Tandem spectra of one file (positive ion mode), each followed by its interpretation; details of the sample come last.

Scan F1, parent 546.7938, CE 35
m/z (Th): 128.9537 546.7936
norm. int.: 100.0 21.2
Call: Likely inorganic or metal-containing ion. Retention 23.7 min.

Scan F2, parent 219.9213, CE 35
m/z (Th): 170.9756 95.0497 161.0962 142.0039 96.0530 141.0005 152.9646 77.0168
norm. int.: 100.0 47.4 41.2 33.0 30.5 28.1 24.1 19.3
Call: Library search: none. No confident formula. Retention 23.8 min.

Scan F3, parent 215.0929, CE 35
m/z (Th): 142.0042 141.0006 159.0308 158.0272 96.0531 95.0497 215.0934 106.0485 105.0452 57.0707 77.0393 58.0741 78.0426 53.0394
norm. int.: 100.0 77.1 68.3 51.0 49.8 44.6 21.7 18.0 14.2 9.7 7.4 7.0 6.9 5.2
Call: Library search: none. No confident formula. Precursor loses C4H8 to 159.0308. Small ions: 105.0452 C6H5N2+, 95.0497 C6H7O+, 77.0393 C6H5+. Retention 24.2 min.

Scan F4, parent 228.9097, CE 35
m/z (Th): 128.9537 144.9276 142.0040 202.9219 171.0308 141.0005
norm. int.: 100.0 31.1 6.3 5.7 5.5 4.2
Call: Likely inorganic or metal-containing ion. Retention 25.0 min.

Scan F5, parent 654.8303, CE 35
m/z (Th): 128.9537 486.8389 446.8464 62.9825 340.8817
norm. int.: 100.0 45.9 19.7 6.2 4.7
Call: Likely inorganic or metal-containing ion. Retention 23.8 min.

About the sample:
Acquired on: Q Exactive
Treatment: 13C7,15N-labelled homarine
Setting: Puget Sound seawater, 8 m depth, summer
Dose: 90 nM
Material: marine particulate matter on filter
Latitude and longitude as deposited: 48.15 N, 123.01 W
Method: HILIC positive mode DDA
Time: 12 hours
Project: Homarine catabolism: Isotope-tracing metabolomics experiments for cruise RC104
